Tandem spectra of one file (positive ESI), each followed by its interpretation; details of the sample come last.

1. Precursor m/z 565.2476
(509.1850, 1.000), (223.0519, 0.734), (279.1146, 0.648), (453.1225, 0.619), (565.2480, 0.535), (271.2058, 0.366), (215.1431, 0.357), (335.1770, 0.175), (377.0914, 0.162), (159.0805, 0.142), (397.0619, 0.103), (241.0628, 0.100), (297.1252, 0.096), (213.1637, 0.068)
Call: Tentative composition C29H43O7P2+. tR 2039 s.
Peaks: 565.2480: C29H43O7P2+ precursor; 509.1850: C25H35O7P2+; 453.1225: C21H27O7P2+; 397.0619: C17H19O7P2+; 377.0914: C15H23O7P2+; 335.1770: C19H28O3P+; 297.1252: C15H22O4P+; 279.1146: C15H20O3P+; 271.2058: C19H27O+; 241.0628: C11H14O4P+; 223.0519: C11H12O3P+; 215.1431: C15H19O+; 213.1637: C16H21+; 159.0805: C11H11O+

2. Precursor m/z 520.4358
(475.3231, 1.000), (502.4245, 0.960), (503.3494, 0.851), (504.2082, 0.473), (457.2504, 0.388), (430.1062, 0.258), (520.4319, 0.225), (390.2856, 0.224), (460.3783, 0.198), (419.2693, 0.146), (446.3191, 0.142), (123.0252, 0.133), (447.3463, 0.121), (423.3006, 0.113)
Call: Tentative composition C32H58NO4+. Much of the strong signal is not assigned to this ion. tR 2454 s.

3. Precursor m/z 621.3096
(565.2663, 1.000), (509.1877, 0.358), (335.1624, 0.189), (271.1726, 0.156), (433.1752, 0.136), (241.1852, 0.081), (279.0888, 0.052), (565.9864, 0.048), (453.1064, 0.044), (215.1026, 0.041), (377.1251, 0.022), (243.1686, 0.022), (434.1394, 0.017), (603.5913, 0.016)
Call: Composition C33H51O7P2+; not identified further. This scan alone may not settle the call. tR 2070 s.

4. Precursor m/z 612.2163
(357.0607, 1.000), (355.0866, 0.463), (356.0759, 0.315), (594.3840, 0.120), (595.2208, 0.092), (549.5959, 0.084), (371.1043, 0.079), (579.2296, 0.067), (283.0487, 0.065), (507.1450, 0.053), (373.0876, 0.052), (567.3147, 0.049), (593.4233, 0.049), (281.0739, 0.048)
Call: Reads as siloxane background ion. This scan alone may not settle the call. tR 1891 s.

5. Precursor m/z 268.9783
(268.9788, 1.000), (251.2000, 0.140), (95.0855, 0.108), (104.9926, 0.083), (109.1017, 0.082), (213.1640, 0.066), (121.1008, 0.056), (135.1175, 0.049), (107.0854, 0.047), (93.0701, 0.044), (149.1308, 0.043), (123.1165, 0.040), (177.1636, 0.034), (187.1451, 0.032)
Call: No formula scored well. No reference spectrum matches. tR 1886 s.

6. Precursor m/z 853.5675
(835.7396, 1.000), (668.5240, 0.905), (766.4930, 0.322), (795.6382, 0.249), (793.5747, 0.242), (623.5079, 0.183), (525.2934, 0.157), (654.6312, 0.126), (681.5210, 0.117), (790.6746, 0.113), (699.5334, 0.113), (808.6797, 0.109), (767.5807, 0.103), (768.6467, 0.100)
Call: Tentative composition C46H82N2O10P+. This ion alone may not settle the call. tR 2430 s.
Peaks: 525.2934: C23H46N2O9P+

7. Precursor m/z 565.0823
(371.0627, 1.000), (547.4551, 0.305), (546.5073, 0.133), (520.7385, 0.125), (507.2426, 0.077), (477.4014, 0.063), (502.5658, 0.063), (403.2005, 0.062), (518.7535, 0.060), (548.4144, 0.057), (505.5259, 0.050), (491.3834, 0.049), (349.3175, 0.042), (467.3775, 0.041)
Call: Tentatively dTDP-D-glucose, Cc1cn(C2CC(O)C(COP(=O)(O)OP(=O)(O)OC3OC(CO)C(O)C(O)C3O)O2)c(=O)[nH]c1=O or a related isomer (C16H26N2O16P2, [M+H]+). tR 1786 s.
Ranked candidates for C16H26N2O16P2 [M+H]+: 58% dTDP-D-glucose, Cc1cn(C2CC(O)C(COP(=O)(O)OP(=O)(O)OC3OC(CO)C(O)C(O)C3O)O2)c(=O)[nH]c1=O; 42% something else

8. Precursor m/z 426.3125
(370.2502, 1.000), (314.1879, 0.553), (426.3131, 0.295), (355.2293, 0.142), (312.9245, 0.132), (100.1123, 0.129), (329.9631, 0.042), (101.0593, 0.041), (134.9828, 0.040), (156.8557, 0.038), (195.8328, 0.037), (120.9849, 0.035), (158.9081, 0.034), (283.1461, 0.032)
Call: Losses from the precursor: C4H8 to 370.2502. Low-mass fragments fit 100.1123 C6H14N+. Tentative formulas, best first: C24H45NO3P+, score 0.16. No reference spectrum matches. tR 2179 s.

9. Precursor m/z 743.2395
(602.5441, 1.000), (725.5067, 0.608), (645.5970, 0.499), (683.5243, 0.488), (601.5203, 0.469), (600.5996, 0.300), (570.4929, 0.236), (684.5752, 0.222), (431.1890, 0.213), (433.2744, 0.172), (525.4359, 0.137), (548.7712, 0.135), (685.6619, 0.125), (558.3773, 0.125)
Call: Tentative composition C33H43O19+. Much of the strong signal is not assigned to this ion. tR 2145 s.

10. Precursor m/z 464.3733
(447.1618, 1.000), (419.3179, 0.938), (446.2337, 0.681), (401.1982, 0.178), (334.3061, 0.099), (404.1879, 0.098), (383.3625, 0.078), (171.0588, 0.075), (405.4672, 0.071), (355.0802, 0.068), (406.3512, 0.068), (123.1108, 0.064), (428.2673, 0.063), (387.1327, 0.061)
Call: Tentative composition C28H50NO4+. This scan alone may not settle the call. Much of the strong signal is not assigned to this ion. tR 1802 s.

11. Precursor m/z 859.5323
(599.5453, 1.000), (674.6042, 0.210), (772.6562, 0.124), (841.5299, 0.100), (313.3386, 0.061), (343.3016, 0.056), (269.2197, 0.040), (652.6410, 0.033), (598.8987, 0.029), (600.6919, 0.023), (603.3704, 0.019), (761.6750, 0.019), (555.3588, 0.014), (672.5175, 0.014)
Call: Tentative composition C45H80O13P+. This scan alone may not settle the call. tR 2396 s.

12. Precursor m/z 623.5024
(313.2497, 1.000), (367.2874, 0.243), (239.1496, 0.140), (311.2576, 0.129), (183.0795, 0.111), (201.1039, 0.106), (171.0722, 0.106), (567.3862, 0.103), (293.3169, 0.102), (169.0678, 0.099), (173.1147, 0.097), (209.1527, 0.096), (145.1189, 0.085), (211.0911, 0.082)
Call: Composition C41H67O4+; not identified further. This scan alone may not settle the call. tR 2439 s.

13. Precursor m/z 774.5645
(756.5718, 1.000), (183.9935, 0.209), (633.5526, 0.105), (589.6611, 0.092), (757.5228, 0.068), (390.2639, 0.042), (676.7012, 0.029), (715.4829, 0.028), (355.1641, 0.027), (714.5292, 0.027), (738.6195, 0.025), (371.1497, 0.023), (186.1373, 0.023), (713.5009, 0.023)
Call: Tentative composition C42H81NO9P+. Much of the strong signal is not assigned to this ion. tR 2169 s.

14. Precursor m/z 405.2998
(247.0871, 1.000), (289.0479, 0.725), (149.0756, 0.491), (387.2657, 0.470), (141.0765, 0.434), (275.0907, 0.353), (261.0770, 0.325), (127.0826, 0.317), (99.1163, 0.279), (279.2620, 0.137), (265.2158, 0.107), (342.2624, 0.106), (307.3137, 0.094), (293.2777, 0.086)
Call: Low-mass fragments fit 141.0765 C5H9N4O+, 99.1163 C7H15+. No formula scored well. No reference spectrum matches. tR 1987 s.

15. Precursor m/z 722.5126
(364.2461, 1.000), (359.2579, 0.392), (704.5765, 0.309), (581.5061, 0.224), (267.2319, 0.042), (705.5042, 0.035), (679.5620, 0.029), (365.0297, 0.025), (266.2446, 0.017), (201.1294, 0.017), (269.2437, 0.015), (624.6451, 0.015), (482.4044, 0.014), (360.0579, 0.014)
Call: Composition C41H73NO7P+; not identified further. This scan alone may not settle the call. tR 2372 s.

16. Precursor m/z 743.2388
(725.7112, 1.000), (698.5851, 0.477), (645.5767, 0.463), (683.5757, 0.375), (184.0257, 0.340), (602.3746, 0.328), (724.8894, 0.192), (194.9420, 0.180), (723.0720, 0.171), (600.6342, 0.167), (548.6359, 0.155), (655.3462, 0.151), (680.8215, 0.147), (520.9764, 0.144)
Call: Tentative composition C33H43O19+. Much of the strong signal is not assigned to this ion. tR 2079 s.

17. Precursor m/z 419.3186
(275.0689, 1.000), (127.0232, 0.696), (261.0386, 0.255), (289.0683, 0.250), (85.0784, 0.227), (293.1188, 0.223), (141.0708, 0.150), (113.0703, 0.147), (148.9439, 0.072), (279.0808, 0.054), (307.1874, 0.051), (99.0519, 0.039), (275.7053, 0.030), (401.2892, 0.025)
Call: Low-mass fragments fit 141.0708 C11H9+, 113.0703 C5H9N2O+. No formula scored well. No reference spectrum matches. tR 2112 s.

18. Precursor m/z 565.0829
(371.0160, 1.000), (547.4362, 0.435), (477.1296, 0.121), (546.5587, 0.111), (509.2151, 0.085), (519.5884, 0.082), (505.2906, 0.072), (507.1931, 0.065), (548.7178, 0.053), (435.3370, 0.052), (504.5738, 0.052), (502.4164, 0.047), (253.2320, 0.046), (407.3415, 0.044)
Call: Tentative composition C16H27N2O16P2+. tR 2266 s.
Ranked candidates for C16H26N2O16P2 [M+H]+: 38% dTDP-D-glucose, Cc1cn(C2CC(O)C(COP(=O)(O)OP(=O)(O)OC3OC(CO)C(O)C(O)C3O)O2)c(=O)[nH]c1=O; 3% TDP-rhamnose, Cc1cn(C2OC(COP(=O)(O)OP(=O)(O)OC3OC(C)C(O)C(O)C3O)C(O)C2O)c(=O)[nH]c1=O; 59% something else

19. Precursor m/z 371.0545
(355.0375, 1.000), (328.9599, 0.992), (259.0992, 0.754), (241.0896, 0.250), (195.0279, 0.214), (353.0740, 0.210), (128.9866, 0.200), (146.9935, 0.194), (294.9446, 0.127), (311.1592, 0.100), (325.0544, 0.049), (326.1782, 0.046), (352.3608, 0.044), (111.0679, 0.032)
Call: Reads as metal adduct ion. This scan alone may not settle the call. tR 1922 s.

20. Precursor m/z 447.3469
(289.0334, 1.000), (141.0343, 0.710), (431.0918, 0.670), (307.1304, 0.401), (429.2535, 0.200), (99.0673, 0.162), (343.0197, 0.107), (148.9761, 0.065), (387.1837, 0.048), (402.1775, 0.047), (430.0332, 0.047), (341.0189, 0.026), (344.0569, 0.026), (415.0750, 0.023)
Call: Tentative composition C28H47O4+. Much of the strong signal is not assigned to this ion. tR 2154 s.

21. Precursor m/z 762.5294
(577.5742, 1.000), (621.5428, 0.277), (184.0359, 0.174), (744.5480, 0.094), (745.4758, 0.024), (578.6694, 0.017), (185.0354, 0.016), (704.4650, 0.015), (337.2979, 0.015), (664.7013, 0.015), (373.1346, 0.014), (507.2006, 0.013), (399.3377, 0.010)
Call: Tentative composition C40H77NO10P+. This scan alone may not settle the call. tR 2004 s.
Peaks: 621.5428: C39H73O5+; 184.0359: C8H8O5+•

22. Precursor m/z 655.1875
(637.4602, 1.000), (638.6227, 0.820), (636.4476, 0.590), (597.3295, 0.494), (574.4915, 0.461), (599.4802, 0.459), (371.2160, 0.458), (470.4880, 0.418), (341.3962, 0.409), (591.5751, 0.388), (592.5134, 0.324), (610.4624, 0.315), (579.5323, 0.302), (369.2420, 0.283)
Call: Tentative composition C29H35O17+. Much of the strong signal is not assigned to this ion. tR 2434 s.

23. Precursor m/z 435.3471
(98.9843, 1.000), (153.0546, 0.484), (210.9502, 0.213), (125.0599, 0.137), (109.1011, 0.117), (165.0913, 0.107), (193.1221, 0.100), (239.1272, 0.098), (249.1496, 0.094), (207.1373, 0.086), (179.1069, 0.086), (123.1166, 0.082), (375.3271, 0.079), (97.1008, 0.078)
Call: Low-mass fragments fit 125.0599 C7H9O2+, 123.1166 C9H15+, 109.1011 C8H13+, 97.1008 C7H13+. No formula scored well. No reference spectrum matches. tR 1999 s.

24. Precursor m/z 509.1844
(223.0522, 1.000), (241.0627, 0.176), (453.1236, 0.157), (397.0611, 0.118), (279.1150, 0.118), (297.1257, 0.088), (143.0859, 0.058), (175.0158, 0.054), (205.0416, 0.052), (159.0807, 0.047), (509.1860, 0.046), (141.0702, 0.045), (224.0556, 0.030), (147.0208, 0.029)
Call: Reads as metal adduct ion. tR 2025 s.

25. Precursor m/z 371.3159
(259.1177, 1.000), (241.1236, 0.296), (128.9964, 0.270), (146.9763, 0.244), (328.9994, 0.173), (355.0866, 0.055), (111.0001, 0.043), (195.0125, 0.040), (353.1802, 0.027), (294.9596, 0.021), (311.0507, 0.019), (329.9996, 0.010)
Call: Composition C22H43O4+; not identified further. This scan alone may not settle the call. Much of the strong signal is not assigned to this ion. tR 1851 s.

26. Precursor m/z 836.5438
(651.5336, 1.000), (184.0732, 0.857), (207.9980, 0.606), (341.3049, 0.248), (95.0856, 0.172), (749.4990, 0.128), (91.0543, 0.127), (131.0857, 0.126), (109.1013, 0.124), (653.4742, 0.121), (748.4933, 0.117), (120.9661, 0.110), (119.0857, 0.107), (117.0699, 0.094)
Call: Composition C46H79NO10P+; not identified further. Likely class: Glycerophospholipids. tR 1894 s.
Peaks: 748.4933: C42H71NO8P+; 653.4742: C34H70O9P+; 341.3049: C21H41O3+; 184.0732: C5H15NO4P+; 131.0857: C10H11+; 119.0857: C9H11+; 117.0699: C9H9+; 109.1013: C8H13+; 95.0856: C7H11+; 91.0543: C7H7+

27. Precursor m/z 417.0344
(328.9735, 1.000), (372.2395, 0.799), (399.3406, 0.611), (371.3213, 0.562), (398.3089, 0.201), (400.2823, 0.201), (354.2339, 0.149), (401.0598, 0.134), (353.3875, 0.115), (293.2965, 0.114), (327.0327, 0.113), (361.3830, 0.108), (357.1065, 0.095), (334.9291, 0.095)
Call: Reads as inorganic or metal-containing ion. This scan alone may not settle the call. tR 1906 s.

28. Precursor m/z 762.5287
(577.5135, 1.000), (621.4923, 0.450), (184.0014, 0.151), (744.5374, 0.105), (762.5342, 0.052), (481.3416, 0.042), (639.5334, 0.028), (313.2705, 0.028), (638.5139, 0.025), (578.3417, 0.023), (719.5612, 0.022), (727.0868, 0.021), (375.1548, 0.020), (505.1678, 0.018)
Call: Ion C40H77NO10P+, likely [M+H]+ of C40H76NO10P; structure open. tR 2179 s.
Peaks: 762.5342: C40H77NO10P+ precursor; 184.0014: C3H7NO6P+

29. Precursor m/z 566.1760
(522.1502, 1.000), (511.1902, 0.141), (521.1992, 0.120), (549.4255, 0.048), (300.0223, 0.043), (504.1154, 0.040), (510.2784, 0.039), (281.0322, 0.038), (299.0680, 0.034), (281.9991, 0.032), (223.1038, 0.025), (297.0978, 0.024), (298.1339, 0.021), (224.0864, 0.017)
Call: No formula scored well. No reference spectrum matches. tR 2054 s.

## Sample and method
Organism: Mus musculus
Mass spectrometer: LTQ Orbitrap Velos Pro
Study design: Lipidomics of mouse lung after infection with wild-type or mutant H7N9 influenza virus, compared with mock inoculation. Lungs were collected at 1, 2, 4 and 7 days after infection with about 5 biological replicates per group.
Run details: time: 1 days; material: lung; method: lipidomics LC-MS/MS positive mode, LTQ Orbitrap Velos Pro
Study: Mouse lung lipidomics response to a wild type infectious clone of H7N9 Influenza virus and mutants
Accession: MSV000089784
